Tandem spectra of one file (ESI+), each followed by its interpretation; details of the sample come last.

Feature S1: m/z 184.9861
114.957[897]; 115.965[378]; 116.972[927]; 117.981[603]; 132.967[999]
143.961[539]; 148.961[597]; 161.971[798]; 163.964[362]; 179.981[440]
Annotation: Likely inorganic or metal-containing ion. Elutes at 10.1 min.

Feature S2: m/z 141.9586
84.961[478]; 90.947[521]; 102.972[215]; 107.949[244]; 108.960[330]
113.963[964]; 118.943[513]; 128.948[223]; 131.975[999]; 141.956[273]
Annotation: Likely inorganic or metal-containing ion. Elutes at 10.1 min.

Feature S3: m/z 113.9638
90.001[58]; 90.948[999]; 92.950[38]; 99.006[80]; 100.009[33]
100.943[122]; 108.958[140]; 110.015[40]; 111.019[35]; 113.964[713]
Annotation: Likely inorganic or metal-containing ion. Elutes at 10.1 min.

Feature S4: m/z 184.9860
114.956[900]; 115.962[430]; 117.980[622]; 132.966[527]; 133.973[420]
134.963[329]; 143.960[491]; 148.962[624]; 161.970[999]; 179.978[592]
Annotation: Likely inorganic or metal-containing ion. Elutes at 10.1 min.

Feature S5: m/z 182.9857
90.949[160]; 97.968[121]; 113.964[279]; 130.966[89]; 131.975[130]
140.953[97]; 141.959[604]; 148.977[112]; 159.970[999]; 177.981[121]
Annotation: Likely inorganic or metal-containing ion. Elutes at 10.1 min.

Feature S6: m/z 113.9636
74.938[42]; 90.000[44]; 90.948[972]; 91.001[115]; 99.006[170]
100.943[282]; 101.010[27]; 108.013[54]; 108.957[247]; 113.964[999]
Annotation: Likely inorganic or metal-containing ion. Elutes at 10.1 min.

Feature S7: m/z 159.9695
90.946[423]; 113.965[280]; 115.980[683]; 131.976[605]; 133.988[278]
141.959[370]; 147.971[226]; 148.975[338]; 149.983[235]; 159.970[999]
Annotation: Likely inorganic or metal-containing ion. Elutes at 10.2 min.

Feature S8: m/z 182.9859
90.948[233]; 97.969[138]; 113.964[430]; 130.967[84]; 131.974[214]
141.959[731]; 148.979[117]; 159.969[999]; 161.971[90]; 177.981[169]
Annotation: Likely inorganic or metal-containing ion. Elutes at 10.1 min.

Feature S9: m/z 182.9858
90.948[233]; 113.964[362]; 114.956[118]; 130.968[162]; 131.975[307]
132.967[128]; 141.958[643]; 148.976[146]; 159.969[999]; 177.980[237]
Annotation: Likely inorganic or metal-containing ion. A better scan would help confirm this. Elutes at 10.1 min.

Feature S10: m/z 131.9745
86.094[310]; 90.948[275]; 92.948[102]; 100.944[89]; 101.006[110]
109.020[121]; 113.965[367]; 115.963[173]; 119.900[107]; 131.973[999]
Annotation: Likely inorganic or metal-containing ion. A better scan would help confirm this. Elutes at 10.2 min.

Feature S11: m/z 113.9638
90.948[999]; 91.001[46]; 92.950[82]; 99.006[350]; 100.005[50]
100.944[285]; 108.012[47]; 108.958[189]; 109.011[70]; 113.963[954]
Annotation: Likely inorganic or metal-containing ion. Elutes at 10.1 min.

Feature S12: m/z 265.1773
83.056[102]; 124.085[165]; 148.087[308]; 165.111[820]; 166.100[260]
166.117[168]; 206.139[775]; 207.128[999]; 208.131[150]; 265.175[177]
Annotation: Tentative composition C12H21N6O+. Another ion of the same compound would help confirm this. Much of the strong signal is not assigned to this ion. Elutes at 10.1 min.

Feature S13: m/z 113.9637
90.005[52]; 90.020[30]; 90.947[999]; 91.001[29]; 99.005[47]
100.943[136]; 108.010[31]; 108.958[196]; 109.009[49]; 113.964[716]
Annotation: Likely inorganic or metal-containing ion. Elutes at 10.1 min.

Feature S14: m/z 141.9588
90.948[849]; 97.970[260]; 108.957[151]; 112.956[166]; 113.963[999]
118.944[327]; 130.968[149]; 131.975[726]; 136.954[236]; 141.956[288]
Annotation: Likely inorganic or metal-containing ion. Elutes at 10.2 min.

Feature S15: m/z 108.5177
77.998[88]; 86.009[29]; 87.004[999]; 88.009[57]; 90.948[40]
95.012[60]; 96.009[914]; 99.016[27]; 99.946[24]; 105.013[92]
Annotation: Not annotated. Elutes at 10.1 min.

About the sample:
Organism or sample type: Escherichia coli
Instrument: maXis 4G
Preparation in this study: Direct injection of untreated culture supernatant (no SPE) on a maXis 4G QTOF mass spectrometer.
Sample metadata: extract: untreated, no SPE; setting: American Gut bloom isolates; material: culture supernatant; method: direct injection, maXis 4G
Dataset: AMG Bloom Attack untreated supernatant
Keywords: bloom, bacteria, cultures
Accession: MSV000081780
